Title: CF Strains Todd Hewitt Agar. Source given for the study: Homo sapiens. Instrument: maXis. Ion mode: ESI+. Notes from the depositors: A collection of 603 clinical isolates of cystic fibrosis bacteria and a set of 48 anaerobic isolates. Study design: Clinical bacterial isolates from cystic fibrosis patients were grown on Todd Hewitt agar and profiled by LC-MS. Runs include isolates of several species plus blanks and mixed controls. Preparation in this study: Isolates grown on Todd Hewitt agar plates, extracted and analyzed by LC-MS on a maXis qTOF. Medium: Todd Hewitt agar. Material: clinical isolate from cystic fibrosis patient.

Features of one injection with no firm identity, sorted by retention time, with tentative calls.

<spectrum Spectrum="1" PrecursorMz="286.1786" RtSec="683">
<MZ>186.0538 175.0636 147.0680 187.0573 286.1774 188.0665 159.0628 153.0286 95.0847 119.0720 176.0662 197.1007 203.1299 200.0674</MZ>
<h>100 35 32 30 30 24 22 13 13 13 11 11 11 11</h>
<annotation>"C11H8NO2+ loss of C7H16" "" "" "" "C18H24NO2+ precursor" "" "" "" "C7H11+ loss of C11H13NO2" "" "" "" "" ""</annotation>
</spectrum>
Ion C18H24NO2+, likely [M+H]+ of C18H23NO2; structure open. Class: Quinolines and derivatives. A better scan would help confirm this.
Chance of each structure for C18H23NO2 [M+H]+: 1-hydroxy-2-(non-1-en-1-yl)quinolin-4-one, CCCCCCCC=Cc1cc(=O)c2ccccc2n1O 0.28; CCCCCCCC=Cc1[nH]c2ccccc2c(=O)c1O (in silico) 0.10; none of these 0.62

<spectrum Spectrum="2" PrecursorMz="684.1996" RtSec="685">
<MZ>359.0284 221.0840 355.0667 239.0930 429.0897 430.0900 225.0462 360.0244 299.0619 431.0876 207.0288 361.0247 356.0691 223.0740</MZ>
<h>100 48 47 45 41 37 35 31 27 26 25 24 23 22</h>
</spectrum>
Reads as siloxane background ion. A better scan would help confirm this.

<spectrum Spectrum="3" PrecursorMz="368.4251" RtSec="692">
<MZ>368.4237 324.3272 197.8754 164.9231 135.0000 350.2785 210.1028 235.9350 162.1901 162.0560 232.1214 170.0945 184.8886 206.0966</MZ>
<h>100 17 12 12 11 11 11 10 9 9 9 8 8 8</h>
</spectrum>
Ion formula probably C25H54N+. A better scan would help confirm this.

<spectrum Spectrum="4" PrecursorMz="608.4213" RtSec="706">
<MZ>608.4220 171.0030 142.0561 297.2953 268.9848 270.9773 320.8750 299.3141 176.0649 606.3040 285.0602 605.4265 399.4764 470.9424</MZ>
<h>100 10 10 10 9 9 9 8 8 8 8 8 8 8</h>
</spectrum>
Ion formula probably C38H55N3NaO2+. Another ion of the same compound would help confirm this.

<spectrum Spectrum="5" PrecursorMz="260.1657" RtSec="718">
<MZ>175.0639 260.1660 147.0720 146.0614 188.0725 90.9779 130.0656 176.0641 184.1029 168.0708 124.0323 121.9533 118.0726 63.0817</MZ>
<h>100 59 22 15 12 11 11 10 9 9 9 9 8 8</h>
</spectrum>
Ion C16H22NO2+, likely [M+H]+ of C16H21NO2; structure open.

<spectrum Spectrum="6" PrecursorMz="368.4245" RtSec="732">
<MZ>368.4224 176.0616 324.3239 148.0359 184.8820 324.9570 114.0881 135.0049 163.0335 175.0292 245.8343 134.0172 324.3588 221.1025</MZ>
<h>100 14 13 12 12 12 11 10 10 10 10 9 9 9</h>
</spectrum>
Ion formula probably C25H54N+.

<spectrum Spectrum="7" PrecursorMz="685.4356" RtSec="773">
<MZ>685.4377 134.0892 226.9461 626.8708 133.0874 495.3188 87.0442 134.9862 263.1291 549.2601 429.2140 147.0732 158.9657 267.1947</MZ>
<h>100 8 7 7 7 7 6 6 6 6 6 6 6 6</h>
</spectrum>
Composition C42H63NaO4P+; not identified further. Another ion of the same compound would help confirm this.

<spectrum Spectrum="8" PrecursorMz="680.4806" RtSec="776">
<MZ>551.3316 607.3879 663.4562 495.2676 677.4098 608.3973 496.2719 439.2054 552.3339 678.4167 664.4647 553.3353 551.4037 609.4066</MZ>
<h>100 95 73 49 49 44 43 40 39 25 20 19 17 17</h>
<annotation>"" "C38H56O4P+ loss of C4H11N" "C42H64O4P+ loss of NH3" "C30H40O4P+ loss of C12H27N" "" "" "" "C26H32O4P+" "" "" "" "" "" "C38H58O4P+ loss of C4H9N"</annotation>
</spectrum>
Ion formula probably C42H67NO4P+.

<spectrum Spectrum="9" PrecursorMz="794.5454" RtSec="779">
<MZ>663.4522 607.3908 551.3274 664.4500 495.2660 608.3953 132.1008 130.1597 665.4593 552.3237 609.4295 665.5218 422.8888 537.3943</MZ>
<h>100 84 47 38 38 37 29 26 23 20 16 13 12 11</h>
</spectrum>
By mass alone: 130.1597 C8H20N+.

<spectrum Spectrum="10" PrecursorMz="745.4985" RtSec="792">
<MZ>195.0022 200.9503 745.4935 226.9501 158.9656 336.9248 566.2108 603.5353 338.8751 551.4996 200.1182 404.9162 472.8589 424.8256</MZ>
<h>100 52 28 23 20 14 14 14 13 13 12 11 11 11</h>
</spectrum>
Ion formula probably C38H75NaO10P+.

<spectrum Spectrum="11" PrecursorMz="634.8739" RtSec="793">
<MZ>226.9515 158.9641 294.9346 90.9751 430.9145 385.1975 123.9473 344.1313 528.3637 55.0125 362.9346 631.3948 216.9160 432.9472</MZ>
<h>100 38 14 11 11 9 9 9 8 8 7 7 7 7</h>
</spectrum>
Reads as inorganic or metal-containing ion. A better scan would help confirm this.
